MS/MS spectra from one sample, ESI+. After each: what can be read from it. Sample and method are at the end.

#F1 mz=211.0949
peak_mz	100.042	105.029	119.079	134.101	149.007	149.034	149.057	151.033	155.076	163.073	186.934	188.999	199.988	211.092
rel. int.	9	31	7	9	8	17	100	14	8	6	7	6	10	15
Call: The ion is C11H15O4+. This scan alone may not settle the call. Some main peaks are unassigned, so the spectrum may be mixed. Eluted at 0.5 min.

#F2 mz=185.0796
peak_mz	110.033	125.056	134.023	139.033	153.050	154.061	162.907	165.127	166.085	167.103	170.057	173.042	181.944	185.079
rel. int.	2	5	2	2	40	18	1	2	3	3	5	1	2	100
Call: The ion is C9H13O4+. May be an in-source fragment. Eluted at 2.3 min.

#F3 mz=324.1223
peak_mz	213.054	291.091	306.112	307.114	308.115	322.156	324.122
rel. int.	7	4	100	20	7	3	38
ann	C13H9O3+	-	C19H16NO3+ (loss of H2O)	-	-	-	precursor
Call: Tentative composition C19H18NO4+. Estimated probability 0.78. Eluted at 2.1 min.

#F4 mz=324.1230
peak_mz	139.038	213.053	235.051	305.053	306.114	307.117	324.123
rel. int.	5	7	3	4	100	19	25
ann	C7H7O3+	C13H9O3+	-	-	C19H16NO3+ (loss of H2O)	-	precursor
Call: Tentative composition C19H18NO4+. Estimated probability 0.78. Eluted at 2.1 min.

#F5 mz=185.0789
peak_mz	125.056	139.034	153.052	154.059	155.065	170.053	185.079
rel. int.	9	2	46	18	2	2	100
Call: The ion is C9H13O4+. May be an in-source fragment. Eluted at 2.2 min.

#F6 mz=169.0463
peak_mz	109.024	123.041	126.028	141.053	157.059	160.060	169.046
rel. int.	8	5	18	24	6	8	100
ann	-	C5H8NaO2+ (loss of CH2O2)	-	C5H10NaO3+ (loss of CO)	-	-	precursor
Call: Tentative composition C6H10NaO4+. This scan alone may not settle the call. Estimated probability 0.74. Eluted at 2.1 min.

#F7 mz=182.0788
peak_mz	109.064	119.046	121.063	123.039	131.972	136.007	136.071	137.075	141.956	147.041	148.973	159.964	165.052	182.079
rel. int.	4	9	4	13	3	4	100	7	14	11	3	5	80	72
ann	-	C6H8NaO+ (loss of CH5NO2)	-	-	-	-	C6H11NNaO+ (loss of CH2O2)	-	-	-	-	-	C7H10NaO3+ (loss of NH3)	precursor
Call: Tentative composition C7H13NNaO3+. This scan alone may not settle the call. Estimated probability 0.83. Eluted at 0.3 min.

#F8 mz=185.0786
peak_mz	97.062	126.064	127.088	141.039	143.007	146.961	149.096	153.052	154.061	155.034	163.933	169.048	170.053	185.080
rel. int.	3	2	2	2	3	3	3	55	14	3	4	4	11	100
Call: The ion is C9H13O4+. May be an in-source fragment. Eluted at 2.2 min.

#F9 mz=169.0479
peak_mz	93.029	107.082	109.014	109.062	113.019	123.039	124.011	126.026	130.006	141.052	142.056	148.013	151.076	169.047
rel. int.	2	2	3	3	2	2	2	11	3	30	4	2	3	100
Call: Tentative composition C8H9O4+. This scan alone may not settle the call. Eluted at 2.1 min.

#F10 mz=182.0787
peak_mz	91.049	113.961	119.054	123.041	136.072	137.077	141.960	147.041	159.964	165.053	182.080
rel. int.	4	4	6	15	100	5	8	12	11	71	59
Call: Neutral losses: NH3 to 165.053, H2O + NH3 to 147.041, CH2O2 to 136.072. Candidate ion formulas, none certain: C7H13NNaO3+ 0.22. Eluted at 0.4 min.

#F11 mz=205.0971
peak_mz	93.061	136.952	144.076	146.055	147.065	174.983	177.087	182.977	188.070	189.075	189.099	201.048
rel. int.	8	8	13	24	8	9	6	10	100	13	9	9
ann	-	-	-	-	-	-	-	-	C11H10NO2+ (loss of NH3)	-	-	-
Call: [M+H]+ of C11H12N2O2; a weak lead is Tryptophan, NC(Cc1c[nH]c2ccccc12)C(=O)O or something close to it. This scan alone may not settle the call. Estimated probability 0.65. Eluted at 1.2 min.
Possible structures for C11H12N2O2 [M+H]+ (probability): Tryptophan, NC(Cc1c[nH]c2ccccc12)C(=O)O, p=32%; 2-(1H-indol-3-ylmethylamino)acetic acid, O=C(O)CNCc1c[nH]c2ccccc12, p=11%; none of these, p=57%

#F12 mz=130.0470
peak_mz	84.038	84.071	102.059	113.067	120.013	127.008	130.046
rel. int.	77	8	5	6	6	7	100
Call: The ion is C3H9NNaO3+. This scan alone may not settle the call. Eluted at 0.3 min.

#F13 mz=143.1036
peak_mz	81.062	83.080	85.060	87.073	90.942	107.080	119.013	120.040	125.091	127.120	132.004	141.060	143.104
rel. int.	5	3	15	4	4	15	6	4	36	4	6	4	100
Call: Tentative composition C6H16NaO2+. Another ion of the same compound would help confirm this. Eluted at 1.4 min.

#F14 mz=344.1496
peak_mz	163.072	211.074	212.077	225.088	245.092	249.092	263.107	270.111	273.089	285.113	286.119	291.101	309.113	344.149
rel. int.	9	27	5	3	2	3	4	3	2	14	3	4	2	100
ann	-	C14H11O2+	-	C15H13O2+	-	C17H13O2+ (loss of C2H9NO3)	C18H15O2+ (loss of CH7NO3)	C16H16NO3+ (loss of C3H6O2)	C19H13O2+ (loss of H9NO3)	C17H17O4+ (loss of C2H5NO)	-	C19H15O3+ (loss of 2 H2O + NH3)	C19H17O4+ (loss of H2O + NH3)	precursor
Call: Tentative composition C19H22NO5+. Estimated probability 0.84. Eluted at 2.1 min.

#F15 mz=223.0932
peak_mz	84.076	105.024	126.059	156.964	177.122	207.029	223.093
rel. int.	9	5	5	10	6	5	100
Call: Tentative composition C10H16NaO4+. This scan alone may not settle the call. Eluted at 2.1 min.

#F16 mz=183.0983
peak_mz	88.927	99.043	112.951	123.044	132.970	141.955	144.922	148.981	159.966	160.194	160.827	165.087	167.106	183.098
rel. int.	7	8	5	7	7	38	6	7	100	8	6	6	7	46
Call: Reads as inorganic or metal-containing ion. This scan alone may not settle the call. Estimated probability 0.73. Eluted at 1.4 min.

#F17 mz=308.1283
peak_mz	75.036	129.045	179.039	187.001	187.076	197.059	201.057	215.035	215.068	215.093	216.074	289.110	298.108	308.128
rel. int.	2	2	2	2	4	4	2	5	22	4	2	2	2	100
ann	-	-	-	-	C12H11O2+	C13H9O2+	-	-	C13H11O3+ (loss of C6H7N)	-	-	-	-	precursor
Call: Tentative composition C19H18NO3+. Estimated probability 0.57. Eluted at 2.3 min.

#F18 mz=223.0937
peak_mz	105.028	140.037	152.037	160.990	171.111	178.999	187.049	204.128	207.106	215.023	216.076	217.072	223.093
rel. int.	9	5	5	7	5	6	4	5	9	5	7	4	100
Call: Tentative composition C10H16NaO4+. This scan alone may not settle the call. Eluted at 2.1 min.

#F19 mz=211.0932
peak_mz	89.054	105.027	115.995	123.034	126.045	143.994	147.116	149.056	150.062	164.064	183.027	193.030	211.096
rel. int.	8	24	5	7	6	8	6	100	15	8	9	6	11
ann	-	-	-	-	-	-	-	C7H10NaO2+ (loss of C2H6O2)	-	-	-	-	-
Call: Tentative composition C9H16NaO4+. This scan alone may not settle the call. Estimated probability 0.80. Eluted at 0.8 min.

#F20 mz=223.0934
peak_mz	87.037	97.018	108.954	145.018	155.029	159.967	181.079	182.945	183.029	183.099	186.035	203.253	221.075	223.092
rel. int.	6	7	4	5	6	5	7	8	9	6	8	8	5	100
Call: Tentative composition C10H16NaO4+. This scan alone may not settle the call. Eluted at 2.1 min.

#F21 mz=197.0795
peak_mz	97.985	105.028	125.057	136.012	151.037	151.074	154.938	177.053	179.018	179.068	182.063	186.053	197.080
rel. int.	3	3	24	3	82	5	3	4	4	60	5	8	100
ann	-	-	-	-	C8H7O3+ (loss of C2H6O)	C9H11O2+ (loss of CH2O2)	-	-	-	C10H11O3+ (loss of H2O)	-	-	precursor
Call: Likely formula C10H12O4 ([M+H]+, ion C10H13O4+). This scan alone may not settle the call. Estimated probability 0.91. Eluted at 2.3 min.
Possible structures for C10H12O4 [M+H]+ (probability): beta-Hydroxypropiovanillone, COc1cc(C(=O)CCO)ccc1O, p=31%; Ethyl vanillate, CCOC(=O)c1ccc(O)c(OC)c1, p=7%; 2,4'-dihydroxy-3'-methoxypropiophenone, COc1cc(C(=O)C(C)O)ccc1O, p=3%; none of these, p=59%

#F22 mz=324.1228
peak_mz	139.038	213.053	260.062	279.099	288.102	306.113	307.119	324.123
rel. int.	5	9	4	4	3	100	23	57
ann	C7H7O3+	C13H9O3+	-	-	-	C19H16NO3+ (loss of H2O)	-	precursor
Call: Tentative composition C19H18NO4+. Estimated probability 0.78. Eluted at 2.1 min.

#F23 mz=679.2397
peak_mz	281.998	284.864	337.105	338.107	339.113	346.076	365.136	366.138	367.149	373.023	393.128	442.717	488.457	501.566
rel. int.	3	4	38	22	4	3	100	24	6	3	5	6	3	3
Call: Candidate ion formulas, none certain: C36H39O13+ 0.15; C29H43O18+ 0.11. Eluted at 1.1 min.

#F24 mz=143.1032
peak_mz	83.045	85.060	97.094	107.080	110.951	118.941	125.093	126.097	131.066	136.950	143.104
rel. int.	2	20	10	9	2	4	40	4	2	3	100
ann	-	-	-	-	-	-	C6H14NaO+ (loss of H2O)	-	-	-	precursor
Call: Tentative composition C6H16NaO2+. Another ion of the same compound would help confirm this. Estimated probability 0.78. Eluted at 1.4 min.

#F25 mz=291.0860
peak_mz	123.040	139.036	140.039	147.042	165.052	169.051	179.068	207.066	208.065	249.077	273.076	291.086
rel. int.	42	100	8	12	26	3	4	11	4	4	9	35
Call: The ion is C15H15O6+. This scan alone may not settle the call. Some main peaks are unassigned, so the spectrum may be mixed. Eluted at 2.1 min.

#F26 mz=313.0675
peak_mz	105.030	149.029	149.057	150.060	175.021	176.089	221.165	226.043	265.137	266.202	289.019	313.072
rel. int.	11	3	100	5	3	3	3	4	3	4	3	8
ann	C5H6NaO+	-	C7H10NaO2+	-	-	-	-	-	-	-	-	-
Call: [M+Na]+ of C15H14O6; a weak lead is epicatechin, Oc1cc(O)c2c(c1)OC(c1ccc(O)c(O)c1)C(O)C2 or something close to it. Another ion of the same compound would help confirm this. Estimated probability 0.51. Eluted at 2.1 min.

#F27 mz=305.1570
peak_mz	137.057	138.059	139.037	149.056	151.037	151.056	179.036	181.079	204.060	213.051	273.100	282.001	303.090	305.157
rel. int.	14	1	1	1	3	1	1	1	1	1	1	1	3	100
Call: Tentatively Hexaethylene glycol, OCCOCCOCCOCCOCCOCCO (C12H26O7, [M+Na]+). Another ion of the same compound would help confirm this. Estimated probability 0.54. Eluted at 2.2 min.

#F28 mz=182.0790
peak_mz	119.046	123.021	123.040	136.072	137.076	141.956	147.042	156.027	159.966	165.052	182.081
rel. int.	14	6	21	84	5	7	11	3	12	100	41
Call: Tentative composition C9H12NO3+. This scan alone may not settle the call. Eluted at 0.4 min.

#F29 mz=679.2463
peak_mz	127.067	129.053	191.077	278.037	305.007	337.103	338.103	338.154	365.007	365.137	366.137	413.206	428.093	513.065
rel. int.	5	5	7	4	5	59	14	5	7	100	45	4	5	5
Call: Unknown. Eluted at 0.5 min.

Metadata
Species: Homo sapiens
Acquired on: maXis
Study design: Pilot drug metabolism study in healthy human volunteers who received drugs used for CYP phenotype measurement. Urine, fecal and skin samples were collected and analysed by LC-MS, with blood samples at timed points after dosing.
Clinical group: healthy
Material: skin
Project: DrugMetabolism
